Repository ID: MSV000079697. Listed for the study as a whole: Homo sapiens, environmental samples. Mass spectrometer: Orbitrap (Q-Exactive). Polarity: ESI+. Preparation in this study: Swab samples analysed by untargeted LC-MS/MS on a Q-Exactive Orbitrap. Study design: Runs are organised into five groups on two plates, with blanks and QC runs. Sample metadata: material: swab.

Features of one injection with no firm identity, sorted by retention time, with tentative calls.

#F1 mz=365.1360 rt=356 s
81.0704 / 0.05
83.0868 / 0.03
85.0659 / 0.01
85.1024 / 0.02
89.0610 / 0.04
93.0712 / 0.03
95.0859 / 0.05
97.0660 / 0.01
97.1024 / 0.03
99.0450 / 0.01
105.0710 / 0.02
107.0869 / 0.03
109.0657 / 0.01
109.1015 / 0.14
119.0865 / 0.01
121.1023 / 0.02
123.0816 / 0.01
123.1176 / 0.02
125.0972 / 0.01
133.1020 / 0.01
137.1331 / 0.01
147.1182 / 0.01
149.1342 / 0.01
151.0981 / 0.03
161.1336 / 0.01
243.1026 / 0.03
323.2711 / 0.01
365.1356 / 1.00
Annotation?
Tentative composition C20H22NaO5+.
Assigned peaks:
- 81.0704 C6H9+
- 95.0859 C7H11+
- 99.0450 C5H7O2+
- 109.0657 C7H9O+
- 109.1015 C8H13+
- 119.0865 C9H11+
- 123.1176 C9H15+
- 137.1331 C10H17+
- 243.1026 C15H15O3+
- 365.1356 precursor

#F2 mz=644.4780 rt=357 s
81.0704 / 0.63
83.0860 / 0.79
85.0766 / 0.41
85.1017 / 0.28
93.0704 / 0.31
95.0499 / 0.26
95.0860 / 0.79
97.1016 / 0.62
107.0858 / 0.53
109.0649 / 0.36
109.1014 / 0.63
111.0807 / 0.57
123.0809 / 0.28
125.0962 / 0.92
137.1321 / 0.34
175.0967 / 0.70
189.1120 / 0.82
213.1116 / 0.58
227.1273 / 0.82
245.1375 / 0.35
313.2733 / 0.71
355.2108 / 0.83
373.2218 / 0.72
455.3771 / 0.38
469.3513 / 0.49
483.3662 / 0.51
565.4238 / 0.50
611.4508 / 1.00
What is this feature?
Fragments with one fitting formula: 137.1321 C10H17+, 111.0807 C7H11O+, 109.1014 C8H13+, 109.0649 C7H9O+, 107.0858 C8H11+, 97.1016 C7H13+, 95.0860 C7H11+, 95.0499 C6H7O+, 93.0704 C7H9+, 85.1017 C6H13+, 85.0766 C4H9N2+, 83.0860 C6H11+, 81.0704 C6H9+. Formula: undetermined. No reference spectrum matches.

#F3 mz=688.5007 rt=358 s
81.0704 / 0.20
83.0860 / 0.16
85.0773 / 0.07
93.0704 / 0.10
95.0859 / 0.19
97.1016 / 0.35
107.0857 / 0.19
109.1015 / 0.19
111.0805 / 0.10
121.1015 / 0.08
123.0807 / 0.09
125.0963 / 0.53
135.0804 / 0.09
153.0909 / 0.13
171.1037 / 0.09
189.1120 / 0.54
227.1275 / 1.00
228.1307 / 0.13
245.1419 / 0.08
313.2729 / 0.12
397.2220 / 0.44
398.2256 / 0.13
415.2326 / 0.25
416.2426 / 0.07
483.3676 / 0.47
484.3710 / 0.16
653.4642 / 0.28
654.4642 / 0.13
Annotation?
Tentative composition C37H70NO10+.
Assigned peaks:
- 81.0704 C6H9+
- 83.0860 C6H11+
- 93.0704 C7H9+
- 95.0859 C7H11+
- 97.1016 C7H13+
- 107.0857 C8H11+
- 109.1015 C8H13+
- 111.0805 C7H11O+
- 189.1120 C9H17O4+
- 227.1275 C12H19O4+
- 313.2729 C19H37O3+
- 415.2326 C21H35O8+
- 483.3676 C28H51O6+
- 653.4642 C37H65O9+ (H2O + NH3 lost)

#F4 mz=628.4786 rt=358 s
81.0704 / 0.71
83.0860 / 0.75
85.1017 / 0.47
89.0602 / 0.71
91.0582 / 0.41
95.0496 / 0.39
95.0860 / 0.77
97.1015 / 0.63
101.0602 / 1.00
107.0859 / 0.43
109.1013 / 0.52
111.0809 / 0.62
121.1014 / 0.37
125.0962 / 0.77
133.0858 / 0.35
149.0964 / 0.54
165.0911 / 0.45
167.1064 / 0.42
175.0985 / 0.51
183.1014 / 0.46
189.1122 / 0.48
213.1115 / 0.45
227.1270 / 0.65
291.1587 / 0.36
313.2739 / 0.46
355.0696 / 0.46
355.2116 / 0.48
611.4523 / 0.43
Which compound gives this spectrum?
Tentative composition C35H66NO8+. This scan alone may not settle the call.
Assigned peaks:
- 81.0704 C6H9+
- 83.0860 C6H11+
- 85.1017 C6H13+
- 95.0496 C6H7O+
- 95.0860 C7H11+
- 97.1015 C7H13+
- 101.0602 C5H9O2+
- 107.0859 C8H11+
- 109.1013 C8H13+
- 111.0809 C7H11O+
- 165.0911 C10H13O2+
- 167.1064 C10H15O2+
- 175.0985 C11H13NO+•
- 183.1014 C10H15O3+
- 189.1122 C9H17O4+
- 213.1115 C11H17O4+
- 227.1270 C12H19O4+
- 291.1587 C17H23O4+
- 313.2739 C19H37O3+
- 355.2116 C19H31O6+
- 611.4523 C35H63O8+ (NH3 lost)

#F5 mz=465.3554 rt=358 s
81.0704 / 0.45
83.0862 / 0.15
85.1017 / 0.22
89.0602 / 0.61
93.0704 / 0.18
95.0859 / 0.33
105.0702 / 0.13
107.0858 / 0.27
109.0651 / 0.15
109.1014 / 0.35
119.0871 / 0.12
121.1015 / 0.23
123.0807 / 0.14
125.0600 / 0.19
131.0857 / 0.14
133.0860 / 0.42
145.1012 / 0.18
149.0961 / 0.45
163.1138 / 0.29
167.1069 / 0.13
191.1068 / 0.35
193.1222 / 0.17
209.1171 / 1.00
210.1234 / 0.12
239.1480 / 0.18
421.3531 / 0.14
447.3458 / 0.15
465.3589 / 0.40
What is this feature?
Losses from the precursor: H2O to 447.3458. Fragments with one fitting formula: 145.1012 C11H13+, 131.0857 C10H11+, 125.0600 C7H9O2+, 109.1014 C8H13+, 109.0651 C7H9O+, 107.0858 C8H11+, 105.0702 C8H9+, 95.0859 C7H11+, 93.0704 C7H9+, 89.0602 C4H9O2+, 85.1017 C6H13+, 83.0862 C6H11+, 81.0704 C6H9+. Formula: undetermined. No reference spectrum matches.

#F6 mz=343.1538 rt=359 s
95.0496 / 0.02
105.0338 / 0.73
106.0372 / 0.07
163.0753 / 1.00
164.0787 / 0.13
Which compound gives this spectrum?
Tentatively Di(propylene glycol) dibenzoate, CC(COCC(C)OC(=O)c1ccccc1)OC(=O)c1ccccc1 (C20H22O5, [M+H]+). Likely class: Benzene and substituted derivatives.
Chance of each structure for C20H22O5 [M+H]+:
- Di(propylene glycol) dibenzoate, CC(COCC(C)OC(=O)c1ccccc1)OC(=O)c1ccccc1: 61%
- 2-(2-benzoyloxypropoxy)propyl benzoate, CC(COC(=O)c1ccccc1)OCC(C)OC(=O)c1ccccc1: 11%
- 3-(3-benzoyloxypropoxy)propyl benzoate, O=C(OCCCOCCCOC(=O)c1ccccc1)c1ccccc1: 10%
- 2-(1-benzoyloxypropan-2-yloxy)propyl benzoate, CC(COC(=O)c1ccccc1)OC(C)COC(=O)c1ccccc1: 9%
- other: 9%
Assigned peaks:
- 105.0338 C7H5O+
- 163.0753 C10H11O2+

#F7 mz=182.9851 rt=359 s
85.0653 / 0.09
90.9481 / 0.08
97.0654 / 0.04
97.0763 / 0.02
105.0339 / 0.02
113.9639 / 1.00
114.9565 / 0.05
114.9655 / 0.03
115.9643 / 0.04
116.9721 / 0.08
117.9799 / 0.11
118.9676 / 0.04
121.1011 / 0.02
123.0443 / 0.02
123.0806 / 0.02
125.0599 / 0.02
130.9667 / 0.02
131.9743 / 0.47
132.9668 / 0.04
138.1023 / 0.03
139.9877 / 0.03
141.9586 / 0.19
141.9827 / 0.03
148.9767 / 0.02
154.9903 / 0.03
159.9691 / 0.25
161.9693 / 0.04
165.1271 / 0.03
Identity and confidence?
Likely inorganic or metal-containing ion.

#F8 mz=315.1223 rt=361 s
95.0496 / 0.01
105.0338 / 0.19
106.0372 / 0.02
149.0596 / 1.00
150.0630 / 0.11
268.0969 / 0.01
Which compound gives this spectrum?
Likely Diethylene glycol dibenzoate, O=C(OCCOCCOC(=O)c1ccccc1)c1ccccc1 or a close isomer (C18H18O5, [M+H]+).
Chance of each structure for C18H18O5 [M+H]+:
- Diethylene glycol dibenzoate, O=C(OCCOCCOC(=O)c1ccccc1)c1ccccc1: 42%
- other: 58%
Assigned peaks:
- 105.0338 C7H5O+
- 149.0596 C9H9O2+

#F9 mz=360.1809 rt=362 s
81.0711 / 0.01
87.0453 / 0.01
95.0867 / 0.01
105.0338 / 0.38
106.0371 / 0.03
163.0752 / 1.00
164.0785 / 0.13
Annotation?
Tentatively Di(propylene glycol) dibenzoate, CC(COCC(C)OC(=O)c1ccccc1)OC(=O)c1ccccc1 (C20H22O5, [M+NH4]+). Likely class: Benzene and substituted derivatives.
Chance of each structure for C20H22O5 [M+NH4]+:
- Di(propylene glycol) dibenzoate, CC(COCC(C)OC(=O)c1ccccc1)OC(=O)c1ccccc1: 63%
- 2-(2-benzoyloxypropoxy)propyl benzoate, CC(COC(=O)c1ccccc1)OCC(C)OC(=O)c1ccccc1: 14%
- 2-(1-benzoyloxypropan-2-yloxy)propyl benzoate, CC(COC(=O)c1ccccc1)OC(C)COC(=O)c1ccccc1: 6%
- 3-(3-benzoyloxypropoxy)propyl benzoate, O=C(OCCCOCCCOC(=O)c1ccccc1)c1ccccc1: 4%
- other: 13%
Assigned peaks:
- 105.0338 C7H5O+
- 163.0752 C10H11O2+

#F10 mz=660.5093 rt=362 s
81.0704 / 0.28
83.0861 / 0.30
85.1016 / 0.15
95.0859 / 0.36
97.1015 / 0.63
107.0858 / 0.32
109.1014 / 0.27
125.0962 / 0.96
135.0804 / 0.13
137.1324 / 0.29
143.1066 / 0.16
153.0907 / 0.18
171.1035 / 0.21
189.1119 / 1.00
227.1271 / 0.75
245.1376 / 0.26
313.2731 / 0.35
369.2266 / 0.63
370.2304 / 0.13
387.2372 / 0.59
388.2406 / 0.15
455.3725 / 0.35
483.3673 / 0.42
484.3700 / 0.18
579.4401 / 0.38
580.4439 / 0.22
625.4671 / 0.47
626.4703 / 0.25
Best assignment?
Fragments with one fitting formula: 143.1066 C8H15O2+, 137.1324 C10H17+, 109.1014 C8H13+, 107.0858 C8H11+, 97.1015 C7H13+, 95.0859 C7H11+, 85.1016 C6H13+, 83.0861 C6H11+, 81.0704 C6H9+. Formula: undetermined. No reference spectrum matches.

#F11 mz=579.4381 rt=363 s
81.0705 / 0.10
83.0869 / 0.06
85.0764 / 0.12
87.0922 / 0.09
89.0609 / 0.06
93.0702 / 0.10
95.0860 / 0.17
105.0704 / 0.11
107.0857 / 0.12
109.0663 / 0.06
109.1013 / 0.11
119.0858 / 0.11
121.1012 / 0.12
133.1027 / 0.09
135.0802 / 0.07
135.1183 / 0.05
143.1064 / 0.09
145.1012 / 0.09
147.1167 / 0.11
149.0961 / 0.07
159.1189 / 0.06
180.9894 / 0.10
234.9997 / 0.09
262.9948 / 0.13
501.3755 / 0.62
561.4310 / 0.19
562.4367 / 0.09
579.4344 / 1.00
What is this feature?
Fragments with one fitting formula: 147.1167 C11H15+, 145.1012 C11H13+, 119.0858 C9H11+, 109.1013 C8H13+, 107.0857 C8H11+, 105.0704 C8H9+, 95.0860 C7H11+, 93.0702 C7H9+, 87.0922 C4H11N2+, 85.0764 C4H9N2+, 81.0705 C6H9+. Formula: undetermined. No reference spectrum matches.

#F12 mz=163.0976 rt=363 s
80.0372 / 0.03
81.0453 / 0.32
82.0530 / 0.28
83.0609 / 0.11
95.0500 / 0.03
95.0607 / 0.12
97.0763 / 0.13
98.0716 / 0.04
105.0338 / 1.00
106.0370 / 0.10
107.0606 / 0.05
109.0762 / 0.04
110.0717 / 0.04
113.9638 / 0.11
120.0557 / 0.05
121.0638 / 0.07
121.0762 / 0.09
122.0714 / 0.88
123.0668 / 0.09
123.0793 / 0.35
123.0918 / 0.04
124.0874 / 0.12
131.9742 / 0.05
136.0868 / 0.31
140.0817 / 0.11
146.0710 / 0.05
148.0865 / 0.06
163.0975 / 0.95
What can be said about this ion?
The ion is C8H11N4+.
Assigned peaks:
- 81.0453 C4H5N2+ (C4H6N2 lost)
- 83.0609 C4H7N2+ (C4H4N2 lost)
- 95.0607 C5H7N2+ (C3H4N2 lost)
- 97.0763 C5H9N2+ (C3H2N2 lost)
- 98.0716 C4H8N3+ (C4H3N lost)
- 107.0606 C6H7N2+ (C2H4N2 lost)
- 110.0717 C5H8N3+ (C3H3N lost)
- 120.0557 C6H6N3+ (C2H5N lost)
- 121.0762 C7H9N2+ (CH2N2 lost)
- 122.0714 C6H8N3+ (C2H3N lost)
- 124.0874 C6H10N3+ (C2HN lost)
- 136.0868 C7H10N3+ (HCN lost)
- 146.0710 C8H8N3+ (NH3 lost)
- 163.0975 precursor

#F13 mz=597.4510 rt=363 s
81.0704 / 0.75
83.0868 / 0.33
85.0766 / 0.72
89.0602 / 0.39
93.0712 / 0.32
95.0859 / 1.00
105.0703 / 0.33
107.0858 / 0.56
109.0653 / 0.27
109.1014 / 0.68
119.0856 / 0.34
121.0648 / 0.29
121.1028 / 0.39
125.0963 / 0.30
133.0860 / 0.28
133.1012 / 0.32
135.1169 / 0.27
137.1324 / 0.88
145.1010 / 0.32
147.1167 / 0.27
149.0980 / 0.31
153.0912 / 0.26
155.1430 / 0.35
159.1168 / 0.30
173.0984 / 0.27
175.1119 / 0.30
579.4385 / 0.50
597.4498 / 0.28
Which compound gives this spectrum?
Tentative composition C38H61O5+. This ion alone may not settle the call.
Assigned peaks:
- 81.0704 C6H9+
- 95.0859 C7H11+
- 105.0703 C8H9+
- 107.0858 C8H11+
- 109.0653 C7H9O+
- 109.1014 C8H13+
- 119.0856 C9H11+
- 121.0648 C8H9O+
- 135.1169 C10H15+
- 137.1324 C10H17+
- 145.1010 C11H13+
- 147.1167 C11H15+
- 155.1430 C10H19O+
- 159.1168 C12H15+
- 175.1119 C12H15O+
- 579.4385 C38H59O4+ (H2O lost)
- 597.4498 precursor

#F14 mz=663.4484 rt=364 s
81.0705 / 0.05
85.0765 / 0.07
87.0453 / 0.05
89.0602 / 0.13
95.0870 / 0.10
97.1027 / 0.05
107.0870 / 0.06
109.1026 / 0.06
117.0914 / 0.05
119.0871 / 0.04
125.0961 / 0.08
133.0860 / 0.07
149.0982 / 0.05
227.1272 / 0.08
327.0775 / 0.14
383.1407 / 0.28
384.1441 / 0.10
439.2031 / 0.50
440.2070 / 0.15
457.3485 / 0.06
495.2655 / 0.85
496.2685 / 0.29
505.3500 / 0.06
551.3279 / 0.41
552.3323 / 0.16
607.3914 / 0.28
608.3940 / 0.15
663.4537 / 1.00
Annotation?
Fragments with one fitting formula: 117.0914 C6H13O2+, 89.0602 C4H9O2+, 85.0765 C4H9N2+, 81.0705 C6H9+. Formula: undetermined. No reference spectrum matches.

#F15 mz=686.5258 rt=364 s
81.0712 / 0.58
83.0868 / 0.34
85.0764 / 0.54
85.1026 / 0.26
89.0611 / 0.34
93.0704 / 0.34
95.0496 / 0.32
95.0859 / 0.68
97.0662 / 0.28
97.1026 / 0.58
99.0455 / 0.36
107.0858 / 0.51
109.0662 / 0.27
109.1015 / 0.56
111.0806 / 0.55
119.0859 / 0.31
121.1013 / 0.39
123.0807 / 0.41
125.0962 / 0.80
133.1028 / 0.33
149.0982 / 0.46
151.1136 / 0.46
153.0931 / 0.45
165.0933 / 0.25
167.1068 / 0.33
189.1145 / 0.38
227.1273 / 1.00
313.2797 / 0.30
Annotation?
Fragments with one fitting formula: 119.0859 C9H11+, 111.0806 C7H11O+, 109.1015 C8H13+, 107.0858 C8H11+, 95.0859 C7H11+, 95.0496 C6H7O+, 93.0704 C7H9+, 85.0764 C4H9N2+. Formula: undetermined. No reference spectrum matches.

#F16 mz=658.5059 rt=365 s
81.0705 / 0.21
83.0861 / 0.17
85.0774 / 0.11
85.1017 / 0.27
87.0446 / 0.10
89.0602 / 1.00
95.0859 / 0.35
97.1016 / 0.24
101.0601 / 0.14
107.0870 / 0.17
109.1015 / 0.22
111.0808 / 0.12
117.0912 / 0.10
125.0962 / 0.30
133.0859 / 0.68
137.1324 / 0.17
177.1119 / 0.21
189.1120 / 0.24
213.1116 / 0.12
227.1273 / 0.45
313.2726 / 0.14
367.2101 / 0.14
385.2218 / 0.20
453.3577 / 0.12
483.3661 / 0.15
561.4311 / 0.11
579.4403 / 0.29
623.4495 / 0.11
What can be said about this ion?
[M+NH4]+ of C33H68O11; a weak lead is C13-Alcohol-10-ethoxylate, CCCCCCCCCCCCCOCCOCCOCCOCCOCCOCCOCCOCCOCCOCCO or something close to it. This scan alone may not settle the call.
Chance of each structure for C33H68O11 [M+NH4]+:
- C13-Alcohol-10-ethoxylate, CCCCCCCCCCCCCOCCOCCOCCOCCOCCOCCOCCOCCOCCOCCO: 29%
- CC(C)CCCCCCCCCCOCCOCCOCCOCCOCCOCCOCCOCCOCCOCCO: 3%
- other: 68%
Assigned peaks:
- 81.0705 C6H9+
- 83.0861 C6H11+
- 85.1017 C6H13+
- 87.0446 C4H7O2+
- 89.0602 C4H9O2+
- 95.0859 C7H11+
- 97.1016 C7H13+
- 101.0601 C5H9O2+
- 109.1015 C8H13+
- 111.0808 C7H11O+
- 117.0912 C6H13O2+
- 137.1324 C10H17+
- 177.1119 C8H17O4+
- 189.1120 C9H17O4+
- 213.1116 C11H17O4+
- 227.1273 C12H19O4+
- 313.2726 C19H37O3+

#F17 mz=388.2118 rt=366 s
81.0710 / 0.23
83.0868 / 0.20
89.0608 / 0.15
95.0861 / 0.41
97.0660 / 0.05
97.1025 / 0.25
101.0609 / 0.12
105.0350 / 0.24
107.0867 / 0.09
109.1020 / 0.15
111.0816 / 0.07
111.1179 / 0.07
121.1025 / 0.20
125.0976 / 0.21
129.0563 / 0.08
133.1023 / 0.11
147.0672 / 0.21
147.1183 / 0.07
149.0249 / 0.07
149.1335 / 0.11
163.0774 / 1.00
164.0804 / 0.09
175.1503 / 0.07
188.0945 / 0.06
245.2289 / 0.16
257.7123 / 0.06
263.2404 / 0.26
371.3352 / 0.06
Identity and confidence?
Tentative composition C22H30NO5+. This scan alone may not settle the call.

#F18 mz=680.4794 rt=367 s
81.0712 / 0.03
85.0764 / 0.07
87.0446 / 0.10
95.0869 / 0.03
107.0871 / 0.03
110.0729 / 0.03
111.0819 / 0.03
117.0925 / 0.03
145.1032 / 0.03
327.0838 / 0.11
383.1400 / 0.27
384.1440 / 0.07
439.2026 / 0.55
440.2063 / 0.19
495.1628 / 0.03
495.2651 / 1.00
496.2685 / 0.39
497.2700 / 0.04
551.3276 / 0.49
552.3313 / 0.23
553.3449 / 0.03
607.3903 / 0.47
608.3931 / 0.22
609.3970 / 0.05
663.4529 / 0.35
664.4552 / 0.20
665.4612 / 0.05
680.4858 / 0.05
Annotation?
[M+NH4]+ of C42H63O4P, probably Tris(2,4-di-tert-butylphenyl)phosphate, CC(C)(C)c1ccc(OP(=O)(Oc2ccc(C(C)(C)C)cc2C(C)(C)C)Oc2ccc(C(C)(C)C)cc2C(C)(C)C)c(C(C)(C)C)c1. Likely class: Organic phosphoric acids and derivatives.
Chance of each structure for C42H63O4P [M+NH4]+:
- Tris(2,4-di-tert-butylphenyl)phosphate, CC(C)(C)c1ccc(OP(=O)(Oc2ccc(C(C)(C)C)cc2C(C)(C)C)Oc2ccc(C(C)(C)C)cc2C(C)(C)C)c(C(C)(C)C)c1: 84%
- other: 16%
Assigned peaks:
- 383.1400 C22H24O4P+
- 439.2026 C26H32O4P+
- 495.2651 C30H40O4P+
- 551.3276 C34H48O4P+
- 607.3903 C38H56O4P+ (C4H11N lost)
- 663.4529 C42H64O4P+ (NH3 lost)
- 680.4858 precursor

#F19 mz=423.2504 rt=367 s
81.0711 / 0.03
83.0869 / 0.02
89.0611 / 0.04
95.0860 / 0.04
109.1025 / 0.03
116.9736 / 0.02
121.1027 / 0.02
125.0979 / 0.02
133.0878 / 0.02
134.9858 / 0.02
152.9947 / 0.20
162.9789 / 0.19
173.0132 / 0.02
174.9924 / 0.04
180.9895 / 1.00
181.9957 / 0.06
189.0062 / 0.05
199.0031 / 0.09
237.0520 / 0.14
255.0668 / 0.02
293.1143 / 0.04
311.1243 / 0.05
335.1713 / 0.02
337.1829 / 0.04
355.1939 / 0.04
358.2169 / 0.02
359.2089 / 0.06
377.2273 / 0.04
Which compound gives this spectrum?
Tentative composition C20H40O7P+.
Chance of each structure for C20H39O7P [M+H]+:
- dibutyl 2-dibutoxyphosphorylbutanedioate, CCCCOC(=O)CC(C(=O)OCCCC)P(=O)(OCCCC)OCCCC: 36%
- other: 64%
Assigned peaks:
- 152.9947 C3H6O5P+
- 162.9789 C4H4O5P+
- 180.9895 C4H6O6P+
- 237.0520 C8H14O6P+
- 293.1143 C12H22O6P+
- 311.1243 C12H24O7P+
